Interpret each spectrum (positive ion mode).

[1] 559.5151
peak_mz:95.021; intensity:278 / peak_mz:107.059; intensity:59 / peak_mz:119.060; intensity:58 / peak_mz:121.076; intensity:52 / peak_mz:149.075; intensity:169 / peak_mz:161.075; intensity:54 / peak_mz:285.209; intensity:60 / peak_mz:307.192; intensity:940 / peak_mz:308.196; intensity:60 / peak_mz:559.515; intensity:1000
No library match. No confident formula. By mass alone: 121.076 C7H9N2+, 119.060 C7H7N2+. tR 11.1 min.

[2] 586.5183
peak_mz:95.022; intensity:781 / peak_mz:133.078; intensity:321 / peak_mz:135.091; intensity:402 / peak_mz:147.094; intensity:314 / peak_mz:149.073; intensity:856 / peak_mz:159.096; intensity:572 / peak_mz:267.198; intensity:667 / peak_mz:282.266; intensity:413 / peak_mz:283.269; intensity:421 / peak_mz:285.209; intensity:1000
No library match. No confident formula. By mass alone: 135.091 C8H11N2+. tR 11.1 min.

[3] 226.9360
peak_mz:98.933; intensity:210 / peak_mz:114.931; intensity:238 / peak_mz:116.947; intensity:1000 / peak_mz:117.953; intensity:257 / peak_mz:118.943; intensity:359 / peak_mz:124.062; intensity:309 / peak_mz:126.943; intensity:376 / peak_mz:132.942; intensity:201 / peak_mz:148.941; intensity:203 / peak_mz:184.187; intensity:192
Reads as inorganic or metal-containing ion. tR 12.2 min.

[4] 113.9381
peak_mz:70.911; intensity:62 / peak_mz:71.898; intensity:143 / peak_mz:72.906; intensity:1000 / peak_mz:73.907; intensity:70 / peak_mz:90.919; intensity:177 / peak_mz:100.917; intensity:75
Reads as inorganic or metal-containing ion. tR 12.5 min.

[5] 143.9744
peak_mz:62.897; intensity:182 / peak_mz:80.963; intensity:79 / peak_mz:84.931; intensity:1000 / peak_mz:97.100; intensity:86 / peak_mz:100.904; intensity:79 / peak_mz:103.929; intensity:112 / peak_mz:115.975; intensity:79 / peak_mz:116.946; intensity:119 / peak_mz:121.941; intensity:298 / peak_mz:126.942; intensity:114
Reads as inorganic or metal-containing ion. tR 12.3 min.

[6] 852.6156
peak_mz:85.072; intensity:64 / peak_mz:184.055; intensity:110 / peak_mz:378.908; intensity:44 / peak_mz:425.296; intensity:57 / peak_mz:428.310; intensity:89 / peak_mz:665.585; intensity:59 / peak_mz:667.603; intensity:1000; label:C45H79O3+ (C3H8NO6P lost) / peak_mz:668.606; intensity:558 / peak_mz:669.610; intensity:156 / peak_mz:849.726; intensity:60
Ion formula probably C48H87NO9P+. tR 12.2 min.

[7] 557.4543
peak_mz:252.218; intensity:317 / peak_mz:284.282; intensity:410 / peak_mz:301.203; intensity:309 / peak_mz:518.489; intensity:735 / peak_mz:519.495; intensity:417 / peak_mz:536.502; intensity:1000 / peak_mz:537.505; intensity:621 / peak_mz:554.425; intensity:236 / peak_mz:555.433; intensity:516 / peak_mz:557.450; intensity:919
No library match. No confident formula. tR 10.2 min.

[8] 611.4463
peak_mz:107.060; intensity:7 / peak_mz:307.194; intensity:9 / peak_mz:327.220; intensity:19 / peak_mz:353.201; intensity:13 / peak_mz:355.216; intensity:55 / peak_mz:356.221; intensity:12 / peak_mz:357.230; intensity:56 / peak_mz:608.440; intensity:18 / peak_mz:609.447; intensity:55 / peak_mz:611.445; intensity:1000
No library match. No confident formula. tR 10.5 min.

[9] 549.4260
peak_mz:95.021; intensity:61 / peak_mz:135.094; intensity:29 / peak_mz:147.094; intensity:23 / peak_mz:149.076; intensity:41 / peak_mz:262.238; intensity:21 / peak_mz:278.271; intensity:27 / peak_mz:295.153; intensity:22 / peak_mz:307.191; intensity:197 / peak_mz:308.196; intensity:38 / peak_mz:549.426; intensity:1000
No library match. No confident formula. tR 10.8 min.

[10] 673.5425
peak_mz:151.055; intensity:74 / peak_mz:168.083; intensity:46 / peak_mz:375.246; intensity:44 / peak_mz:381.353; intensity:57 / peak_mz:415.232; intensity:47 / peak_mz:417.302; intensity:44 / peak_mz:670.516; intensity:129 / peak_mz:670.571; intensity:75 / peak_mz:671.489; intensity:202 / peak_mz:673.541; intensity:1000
Ion formula probably C42H73O6+. This scan alone may not settle the call. tR 10.5 min.

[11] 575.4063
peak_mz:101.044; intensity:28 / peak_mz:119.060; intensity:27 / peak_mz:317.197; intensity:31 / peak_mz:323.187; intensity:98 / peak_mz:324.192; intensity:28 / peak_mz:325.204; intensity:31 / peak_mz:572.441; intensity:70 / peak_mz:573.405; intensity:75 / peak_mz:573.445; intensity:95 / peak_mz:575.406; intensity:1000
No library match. No confident formula. tR 9.4 min.

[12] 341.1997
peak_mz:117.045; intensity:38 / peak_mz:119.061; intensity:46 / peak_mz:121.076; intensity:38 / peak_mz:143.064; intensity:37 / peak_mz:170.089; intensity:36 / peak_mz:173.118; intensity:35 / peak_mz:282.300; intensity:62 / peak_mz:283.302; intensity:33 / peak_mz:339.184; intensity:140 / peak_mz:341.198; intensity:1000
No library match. No confident formula. By mass alone: 121.076 C7H9N2+, 119.061 C7H7N2+, 117.045 C7H5N2+. tR 9.6 min.

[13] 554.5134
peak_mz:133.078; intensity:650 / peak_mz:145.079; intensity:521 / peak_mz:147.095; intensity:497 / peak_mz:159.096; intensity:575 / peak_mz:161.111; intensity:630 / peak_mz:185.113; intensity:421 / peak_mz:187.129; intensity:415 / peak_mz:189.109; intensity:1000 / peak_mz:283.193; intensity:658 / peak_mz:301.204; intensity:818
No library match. No confident formula. tR 10.2 min.

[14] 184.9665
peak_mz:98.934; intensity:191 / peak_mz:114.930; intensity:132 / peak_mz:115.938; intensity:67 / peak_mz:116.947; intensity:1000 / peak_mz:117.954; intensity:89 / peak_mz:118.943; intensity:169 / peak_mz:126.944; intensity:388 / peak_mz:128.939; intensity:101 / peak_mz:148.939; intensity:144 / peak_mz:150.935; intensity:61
Reads as inorganic or metal-containing ion. tR 12.3 min.

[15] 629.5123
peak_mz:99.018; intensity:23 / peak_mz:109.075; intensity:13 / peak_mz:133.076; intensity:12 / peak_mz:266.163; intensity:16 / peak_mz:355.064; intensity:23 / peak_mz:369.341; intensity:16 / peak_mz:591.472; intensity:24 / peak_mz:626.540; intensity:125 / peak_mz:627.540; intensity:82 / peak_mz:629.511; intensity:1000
Reads as inorganic or metal-containing ion. This scan alone may not settle the call. tR 11.8 min.

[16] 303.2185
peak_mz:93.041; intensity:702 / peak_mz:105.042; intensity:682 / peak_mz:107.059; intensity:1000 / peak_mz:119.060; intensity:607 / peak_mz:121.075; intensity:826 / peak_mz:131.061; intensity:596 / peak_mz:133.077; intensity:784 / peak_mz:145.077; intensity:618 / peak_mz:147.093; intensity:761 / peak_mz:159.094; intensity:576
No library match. No confident formula. By mass alone: 119.060 C7H7N2+. tR 12.5 min.

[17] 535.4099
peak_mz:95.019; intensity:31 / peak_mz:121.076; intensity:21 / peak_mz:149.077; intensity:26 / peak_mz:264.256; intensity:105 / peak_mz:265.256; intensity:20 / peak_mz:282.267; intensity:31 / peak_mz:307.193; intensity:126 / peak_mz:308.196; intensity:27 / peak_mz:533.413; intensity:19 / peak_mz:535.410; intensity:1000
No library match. No confident formula. By mass alone: 121.076 C7H9N2+. tR 10.5 min.

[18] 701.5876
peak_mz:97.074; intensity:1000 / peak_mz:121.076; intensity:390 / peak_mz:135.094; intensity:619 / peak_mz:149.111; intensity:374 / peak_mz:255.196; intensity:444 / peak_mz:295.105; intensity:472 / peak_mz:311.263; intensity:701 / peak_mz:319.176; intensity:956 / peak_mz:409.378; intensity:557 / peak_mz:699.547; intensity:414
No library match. No confident formula. By mass alone: 121.076 C7H9N2+. tR 10.6 min.

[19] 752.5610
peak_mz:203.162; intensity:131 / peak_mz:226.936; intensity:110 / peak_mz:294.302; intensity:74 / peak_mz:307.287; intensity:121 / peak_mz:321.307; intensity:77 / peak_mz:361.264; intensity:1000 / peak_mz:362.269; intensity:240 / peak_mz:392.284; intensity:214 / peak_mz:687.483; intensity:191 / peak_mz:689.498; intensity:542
The ion is C43H79NO7P+. This scan alone may not settle the call. tR 12.2 min.

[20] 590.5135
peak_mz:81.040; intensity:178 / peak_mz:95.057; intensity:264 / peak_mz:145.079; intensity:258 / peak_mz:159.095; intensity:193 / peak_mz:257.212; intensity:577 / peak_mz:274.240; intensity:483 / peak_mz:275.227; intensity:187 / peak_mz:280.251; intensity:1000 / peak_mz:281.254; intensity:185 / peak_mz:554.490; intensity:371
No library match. No confident formula. Precursor loses 2 H2O to 554.490. tR 10.0 min.

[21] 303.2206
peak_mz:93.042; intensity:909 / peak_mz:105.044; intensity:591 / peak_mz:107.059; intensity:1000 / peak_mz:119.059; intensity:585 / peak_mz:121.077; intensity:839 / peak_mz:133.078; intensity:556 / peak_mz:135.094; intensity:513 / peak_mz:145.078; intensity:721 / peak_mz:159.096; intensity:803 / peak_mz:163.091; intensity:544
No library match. No confident formula. tR 9.5 min.

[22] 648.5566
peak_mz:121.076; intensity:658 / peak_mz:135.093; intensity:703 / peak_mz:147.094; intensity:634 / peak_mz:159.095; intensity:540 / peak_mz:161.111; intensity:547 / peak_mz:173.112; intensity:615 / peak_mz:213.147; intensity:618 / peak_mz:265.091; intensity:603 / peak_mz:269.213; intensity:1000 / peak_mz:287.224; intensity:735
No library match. No confident formula. By mass alone: 121.076 C7H9N2+. tR 10.9 min.

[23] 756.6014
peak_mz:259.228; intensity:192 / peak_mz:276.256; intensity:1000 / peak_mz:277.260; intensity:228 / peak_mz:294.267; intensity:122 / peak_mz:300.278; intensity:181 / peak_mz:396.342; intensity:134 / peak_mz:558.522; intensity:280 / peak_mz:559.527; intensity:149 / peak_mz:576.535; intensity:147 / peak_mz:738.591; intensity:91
Ion formula probably C43H82NO9+. This scan alone may not settle the call. Some main peaks are unassigned, so the spectrum may be mixed. tR 9.9 min.

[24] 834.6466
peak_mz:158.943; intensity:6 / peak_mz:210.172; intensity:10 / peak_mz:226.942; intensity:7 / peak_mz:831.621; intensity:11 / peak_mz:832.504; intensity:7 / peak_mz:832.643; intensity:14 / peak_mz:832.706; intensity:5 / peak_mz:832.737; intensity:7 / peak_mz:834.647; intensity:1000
Ion formula probably C47H89NNaO9+. This ion alone may not settle the call. tR 11.2 min.

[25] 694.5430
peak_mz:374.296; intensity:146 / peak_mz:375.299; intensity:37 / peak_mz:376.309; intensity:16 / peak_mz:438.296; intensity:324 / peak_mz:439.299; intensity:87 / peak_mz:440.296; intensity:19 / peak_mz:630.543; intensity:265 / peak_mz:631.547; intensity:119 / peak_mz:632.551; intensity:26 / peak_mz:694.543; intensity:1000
Reads as inorganic or metal-containing ion. This scan alone may not settle the call. tR 10.7 min.

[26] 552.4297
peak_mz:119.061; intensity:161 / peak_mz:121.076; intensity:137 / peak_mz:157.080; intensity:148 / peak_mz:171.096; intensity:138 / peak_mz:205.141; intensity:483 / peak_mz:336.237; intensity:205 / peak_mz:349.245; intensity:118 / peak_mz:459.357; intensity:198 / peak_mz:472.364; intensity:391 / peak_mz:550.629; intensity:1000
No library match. No confident formula. By mass alone: 121.076 C7H9N2+, 119.061 C7H7N2+. tR 11.3 min.

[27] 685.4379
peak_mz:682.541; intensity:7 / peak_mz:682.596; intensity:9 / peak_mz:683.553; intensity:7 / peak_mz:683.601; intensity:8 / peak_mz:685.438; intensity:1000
The ion is C42H63NaO4P+. This ion alone may not settle the call. tR 11.0 min.

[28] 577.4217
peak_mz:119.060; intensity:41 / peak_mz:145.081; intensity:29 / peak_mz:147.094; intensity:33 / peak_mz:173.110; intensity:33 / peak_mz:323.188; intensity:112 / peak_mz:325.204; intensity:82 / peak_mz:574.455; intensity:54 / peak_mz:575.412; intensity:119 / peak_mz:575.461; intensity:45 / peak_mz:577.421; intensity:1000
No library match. No confident formula. By mass alone: 119.060 C7H7N2+. tR 9.8 min.

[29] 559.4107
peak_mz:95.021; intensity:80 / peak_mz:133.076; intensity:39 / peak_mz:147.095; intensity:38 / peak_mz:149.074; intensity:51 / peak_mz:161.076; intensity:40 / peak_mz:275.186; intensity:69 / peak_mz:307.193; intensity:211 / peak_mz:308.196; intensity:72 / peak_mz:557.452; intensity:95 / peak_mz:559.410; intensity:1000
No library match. No confident formula. By mass alone: 133.076 C8H9N2+. tR 10.3 min.

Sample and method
Sample origin: Sarcophyton glaucum
Instrument: maXis
Sample metadata: strain: S. glaucum clade F; extract: dichloromethane-methanol (1:1); material: soft coral crude extract; latitude and longitude as deposited: 7.21 N, 134.38 E; setting: Neco Channel; method: C18 reverse phase, ESI positive, maXis
Title: Sarcophyton coral samples from Palau
